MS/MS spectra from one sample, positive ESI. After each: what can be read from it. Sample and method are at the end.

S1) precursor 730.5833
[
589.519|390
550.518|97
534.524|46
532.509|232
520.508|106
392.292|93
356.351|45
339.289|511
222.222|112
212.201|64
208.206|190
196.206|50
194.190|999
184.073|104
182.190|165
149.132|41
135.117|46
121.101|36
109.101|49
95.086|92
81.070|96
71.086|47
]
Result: Best ion formula, uncertain: C41H80NO9+. Another ion of the same compound would help confirm this. Observed at 26.0 min.
Fragment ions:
- 589.519 C38H69O4+
- 550.518 C35H68NO3+
- 534.524 C35H68NO2+
- 532.509 C35H66NO2+
- 520.508 C34H66NO2+
- 356.351 C22H46NO2+
- 339.289 C21H39O3+
- 222.222 C15H28N+
- 212.201 C13H26NO+
- 208.206 C14H26N+
- 196.206 C13H26N+
- 194.190 C13H24N+
- 184.073 C9H12O4+•
- 182.190 C12H24N+
- 149.132 C11H17+
- 135.117 C10H15+
- 109.101 C8H13+
- 95.086 C7H11+
- 81.070 C6H9+
- 71.086 C5H11+

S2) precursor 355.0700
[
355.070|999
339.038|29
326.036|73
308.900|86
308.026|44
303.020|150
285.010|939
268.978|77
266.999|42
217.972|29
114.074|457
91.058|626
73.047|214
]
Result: Reads as siloxane background ion. Observed at 26.0 min.

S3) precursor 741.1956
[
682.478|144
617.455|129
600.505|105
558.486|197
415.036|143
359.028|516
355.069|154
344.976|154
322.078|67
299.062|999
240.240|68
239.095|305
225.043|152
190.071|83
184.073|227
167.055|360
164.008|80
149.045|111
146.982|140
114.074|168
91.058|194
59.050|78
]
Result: Reads as siloxane background ion. A better scan would help confirm this. Observed at 26.0 min.

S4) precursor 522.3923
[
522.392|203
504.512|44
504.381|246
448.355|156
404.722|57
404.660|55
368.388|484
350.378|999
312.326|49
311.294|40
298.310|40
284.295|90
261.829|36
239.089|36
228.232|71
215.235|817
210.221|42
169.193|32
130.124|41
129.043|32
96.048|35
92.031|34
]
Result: Likely the lipid LPE O-22:1 (C27H56NO6P, [M+H]+). Observed at 26.0 min.
Fragment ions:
- 522.392 C27H57NO6P+ (precursor)
- 504.381 C27H55NO5P+
- 448.355 C24H51NO4P+
- 368.388 C24H50NO+
- 350.378 C24H48N+
- 312.326 C20H42NO+
- 311.294 C20H39O2+
- 298.310 C19H40NO+
- 284.295 C18H38NO+
- 228.232 C14H30NO+
- 210.221 C14H28N+
- 130.124 C7H16NO+

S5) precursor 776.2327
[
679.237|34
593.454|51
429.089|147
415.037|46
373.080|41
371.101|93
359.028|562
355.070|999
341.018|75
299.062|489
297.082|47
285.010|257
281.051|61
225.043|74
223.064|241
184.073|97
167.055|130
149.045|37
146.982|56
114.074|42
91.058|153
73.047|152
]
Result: Reads as siloxane background ion. Observed at 26.0 min.

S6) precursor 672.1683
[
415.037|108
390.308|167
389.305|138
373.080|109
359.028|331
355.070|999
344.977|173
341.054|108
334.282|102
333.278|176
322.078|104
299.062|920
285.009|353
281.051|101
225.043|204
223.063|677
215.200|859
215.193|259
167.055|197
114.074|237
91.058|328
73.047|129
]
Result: No formula scored well. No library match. Observed at 26.0 min.

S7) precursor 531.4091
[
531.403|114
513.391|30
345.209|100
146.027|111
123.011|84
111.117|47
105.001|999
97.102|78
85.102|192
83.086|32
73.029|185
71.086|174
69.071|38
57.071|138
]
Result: Likely CCCCCCCCCCCCOC(=O)CCSCCC(=O)OCCCCCCC(O)CCCCC or a close isomer (C30H58O5S, [M+H]+). Likely class: Carboxylic acids and derivatives. Observed at 26.0 min.
Structure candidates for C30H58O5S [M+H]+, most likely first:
- Didodecyl 3,3'-sulphinylbispropionate, CCCCCCCCCCCCOC(=O)CC[S+]([O-])CCC(=O)OCCCCCCCCCCCC: 0.30
- CCCCCCCCCCCCOC(=O)CCSCCC(=O)OCCCCCCC(O)CCCCC: 0.05
- CCCCCCCCCCCCOC(=O)CCSCC(O)C(=O)OCCCCCCCCCCCC: 0.04
- CC(C)CCCCCCCCCOC(=O)CC[S+]([O-])CCC(=O)OCCCCCCCCCC(C)C (in silico): 0.03
- CCCCCCCCCCCCOC(=O)CCSCCC(=O)OCCCCCCCCCCCCO (in silico): 0.03
- none of these: 0.55
Fragment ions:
- 531.403 C30H59O5S+ (precursor)
- 345.209 C18H33O4S+
- 123.011 C3H7O3S+
- 111.117 C8H15+
- 105.001 C3H5O2S+
- 97.102 C7H13+
- 85.102 C6H13+
- 73.029 C3H5O2+
- 71.086 C5H11+
- 57.071 C4H9+

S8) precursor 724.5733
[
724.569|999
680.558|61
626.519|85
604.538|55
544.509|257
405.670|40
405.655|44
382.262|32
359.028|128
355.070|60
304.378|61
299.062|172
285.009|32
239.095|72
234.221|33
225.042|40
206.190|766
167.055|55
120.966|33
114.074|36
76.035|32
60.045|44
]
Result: Likely the lipid HexCer 36:3;O2 (C42H77NO8, [M+H]+). Observed at 26.1 min.
Fragment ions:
- 724.569 C42H78NO8+ (precursor)
- 544.509 C36H66NO2+
- 234.221 C16H28N+
- 206.190 C14H24N+
- 167.055 C5H11O6+
- 60.045 C2H6NO+

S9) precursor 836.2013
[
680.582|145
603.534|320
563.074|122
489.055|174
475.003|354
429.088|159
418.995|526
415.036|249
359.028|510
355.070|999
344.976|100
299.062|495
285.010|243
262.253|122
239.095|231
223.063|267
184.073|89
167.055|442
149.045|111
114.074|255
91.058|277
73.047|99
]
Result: Reads as siloxane background ion. Observed at 26.1 min.

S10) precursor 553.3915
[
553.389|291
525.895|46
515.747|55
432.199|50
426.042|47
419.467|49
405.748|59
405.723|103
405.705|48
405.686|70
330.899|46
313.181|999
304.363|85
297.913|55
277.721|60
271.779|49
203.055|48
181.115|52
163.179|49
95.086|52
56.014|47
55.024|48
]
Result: Likely CCCCCCCCCCCCOC(=O)CCSCCC(=O)OCCCCCCC(O)CCCCC or a close isomer (C30H58O5S, [M+Na]+). Likely class: Carboxylic acids and derivatives. Another ion of the same compound would help confirm this. Observed at 26.1 min.
Fragment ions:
- 553.389 C30H58NaO5S+ (precursor)
- 313.181 C15H30NaO3S+
- 95.086 C7H11+

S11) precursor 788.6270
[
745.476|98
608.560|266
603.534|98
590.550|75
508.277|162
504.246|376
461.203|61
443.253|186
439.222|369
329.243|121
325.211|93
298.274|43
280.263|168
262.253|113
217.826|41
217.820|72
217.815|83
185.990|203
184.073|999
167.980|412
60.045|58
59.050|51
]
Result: Fragments with one fitting formula: 60.045 C2H6NO+, 59.050 C3H7O+. No formula scored well. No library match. Observed at 26.1 min.

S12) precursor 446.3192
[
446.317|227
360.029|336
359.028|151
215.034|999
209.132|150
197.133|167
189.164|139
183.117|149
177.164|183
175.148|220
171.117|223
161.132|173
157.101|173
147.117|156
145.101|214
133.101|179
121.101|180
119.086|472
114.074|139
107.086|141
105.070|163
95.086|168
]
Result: Fragments with one fitting formula: 171.117 C13H15+, 161.132 C12H17+, 157.101 C12H13+, 147.117 C11H15+, 145.101 C11H13+, 133.101 C10H13+, 121.101 C9H13+, 119.086 C9H11+, 107.086 C8H11+, 105.070 C8H9+, 95.086 C7H11+. No formula scored well. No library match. Observed at 26.1 min.

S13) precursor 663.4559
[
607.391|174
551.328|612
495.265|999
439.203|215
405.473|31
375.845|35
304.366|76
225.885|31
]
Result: [M+H]+ of C42H63O4P, probably Tris(2,4-di-tert-butylphenyl)phosphate, CC(C)(C)c1ccc(OP(=O)(Oc2ccc(C(C)(C)C)cc2C(C)(C)C)Oc2ccc(C(C)(C)C)cc2C(C)(C)C)c(C(C)(C)C)c1. Likely class: Organic phosphoric acids and derivatives. Observed at 26.2 min.
Structure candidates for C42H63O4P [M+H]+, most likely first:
- Tris(2,4-di-tert-butylphenyl)phosphate, CC(C)(C)c1ccc(OP(=O)(Oc2ccc(C(C)(C)C)cc2C(C)(C)C)Oc2ccc(C(C)(C)C)cc2C(C)(C)C)c(C(C)(C)C)c1: 0.77
- tris(3,5-ditert-butylphenyl) phosphate, CC(C)(C)c1cc(OP(=O)(Oc2cc(C(C)(C)C)cc(C(C)(C)C)c2)Oc2cc(C(C)(C)C)cc(C(C)(C)C)c2)cc(C(C)(C)C)c1: 0.04
- none of these: 0.19
Fragment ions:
- 607.391 C38H56O4P+
- 551.328 C34H48O4P+
- 495.265 C30H40O4P+
- 439.203 C26H32O4P+

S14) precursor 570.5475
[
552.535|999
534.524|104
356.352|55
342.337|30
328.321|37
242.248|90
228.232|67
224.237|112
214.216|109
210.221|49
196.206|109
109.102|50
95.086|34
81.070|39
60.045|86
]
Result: Ion C35H72NO4+, likely [M+H]+ of C35H71NO4; structure open. Likely class: Sphingolipids. Observed at 26.2 min.
Fragment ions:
- 552.535 C35H70NO3+
- 534.524 C35H68NO2+
- 356.352 C22H46NO2+
- 242.248 C15H32NO+
- 228.232 C14H30NO+
- 224.237 C15H30N+
- 214.216 C13H28NO+
- 210.221 C14H28N+
- 196.206 C13H26N+
- 109.102 C8H13+
- 60.045 C2H6NO+

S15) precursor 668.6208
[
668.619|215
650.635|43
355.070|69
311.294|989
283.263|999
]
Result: Ranked ion formulas (unconfirmed): C41H82NO5+, score 0.80. Top candidate: [M+NH4]+ of C41H78O5. Assuming C41H82NO5+: peaks explained: 311.294 C20H39O2+, 283.263 C18H35O2+. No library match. Observed at 26.2 min.

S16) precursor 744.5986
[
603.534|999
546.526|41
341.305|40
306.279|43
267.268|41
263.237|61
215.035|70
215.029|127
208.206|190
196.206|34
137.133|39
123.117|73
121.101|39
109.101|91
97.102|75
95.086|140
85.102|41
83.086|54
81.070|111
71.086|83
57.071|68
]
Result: Best ion formula, uncertain: C42H82NO9+. Observed at 26.2 min.
Fragment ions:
- 603.534 C39H71O4+
- 546.526 C36H68NO2+
- 341.305 C21H41O3+
- 306.279 C20H36NO+
- 267.268 C18H35O+
- 263.237 C18H31O+
- 215.035 C12H7O4+
- 208.206 C14H26N+
- 123.117 C9H15+
- 109.101 C8H13+
- 97.102 C7H13+
- 95.086 C7H11+
- 85.102 C6H13+
- 83.086 C6H11+
- 81.070 C6H9+
- 71.086 C5H11+
- 57.071 C4H9+

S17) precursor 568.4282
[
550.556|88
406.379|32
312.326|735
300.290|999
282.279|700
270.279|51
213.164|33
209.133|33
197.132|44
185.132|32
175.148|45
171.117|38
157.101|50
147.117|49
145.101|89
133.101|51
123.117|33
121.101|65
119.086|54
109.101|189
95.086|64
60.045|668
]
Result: Fragments with one fitting formula: 157.101 C12H13+, 145.101 C11H13+, 133.101 C10H13+, 121.101 C9H13+, 119.086 C9H11+, 109.101 C8H13+, 95.086 C7H11+, 60.045 C2H6NO+. Ranked ion formulas (unconfirmed): C36H59NO2P+, score 0.11. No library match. Observed at 26.2 min.

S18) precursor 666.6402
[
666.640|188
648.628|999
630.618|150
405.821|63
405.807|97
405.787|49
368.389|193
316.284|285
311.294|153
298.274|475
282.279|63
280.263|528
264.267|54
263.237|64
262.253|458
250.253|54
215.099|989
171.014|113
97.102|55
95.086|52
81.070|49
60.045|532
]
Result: Tentatively the lipid Cer 42:1;O3 (C42H83NO4, [M+H]+). Observed at 26.3 min.
Fragment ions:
- 666.640 C42H84NO4+ (precursor)
- 648.628 C42H82NO3+
- 630.618 C42H80NO2+
- 368.389 C24H50NO+
- 316.284 C18H38NO3+
- 311.294 C20H39O2+
- 298.274 C18H36NO2+
- 282.279 C18H36NO+
- 280.263 C18H34NO+
- 263.237 C18H31O+
- 262.253 C18H32N+
- 250.253 C17H32N+
- 97.102 C7H13+
- 95.086 C7H11+
- 81.070 C6H9+
- 60.045 C2H6NO+

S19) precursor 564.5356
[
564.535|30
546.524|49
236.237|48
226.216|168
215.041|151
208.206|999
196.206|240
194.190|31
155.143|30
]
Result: Ion C36H70NO3+, likely [M+H]+ of C36H69NO3; structure open. Likely class: Sphingolipids. Observed at 26.3 min.
Fragment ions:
- 564.535 C36H70NO3+ (precursor)
- 546.524 C36H68NO2+
- 236.237 C16H30N+
- 226.216 C14H28NO+
- 208.206 C14H26N+
- 196.206 C13H26N+

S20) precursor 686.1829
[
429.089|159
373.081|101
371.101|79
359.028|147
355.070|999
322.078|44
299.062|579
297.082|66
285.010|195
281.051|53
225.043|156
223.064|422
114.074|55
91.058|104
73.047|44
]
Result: Reads as siloxane background ion. Observed at 26.3 min.

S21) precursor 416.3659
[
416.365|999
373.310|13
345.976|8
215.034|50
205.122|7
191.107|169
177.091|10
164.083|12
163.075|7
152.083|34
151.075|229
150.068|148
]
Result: Ranked ion formulas (unconfirmed): C24H51NO2P+, score 0.15. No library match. Observed at 26.3 min.

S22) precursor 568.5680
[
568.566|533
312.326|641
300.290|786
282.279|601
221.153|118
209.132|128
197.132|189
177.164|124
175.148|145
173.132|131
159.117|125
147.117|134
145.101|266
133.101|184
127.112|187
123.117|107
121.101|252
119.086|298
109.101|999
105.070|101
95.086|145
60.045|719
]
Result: Likely the lipid Cer 36:0;O2 (C36H73NO3, [M+H]+). A better scan would help confirm this. Observed at 26.3 min.
Fragment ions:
- 568.566 C36H74NO3+ (precursor)
- 312.326 C20H42NO+
- 300.290 C18H38NO2+
- 282.279 C18H36NO+
- 177.164 C13H21+
- 175.148 C13H19+
- 173.132 C13H17+
- 159.117 C12H15+
- 147.117 C11H15+
- 145.101 C11H13+
- 133.101 C10H13+
- 127.112 C8H15O+
- 123.117 C9H15+
- 121.101 C9H13+
- 119.086 C9H11+
- 109.101 C8H13+
- 105.070 C8H9+
- 95.086 C7H11+
- 60.045 C2H6NO+

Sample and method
Organism: Euploea core
Mass spectrometer: Q Exactive
Study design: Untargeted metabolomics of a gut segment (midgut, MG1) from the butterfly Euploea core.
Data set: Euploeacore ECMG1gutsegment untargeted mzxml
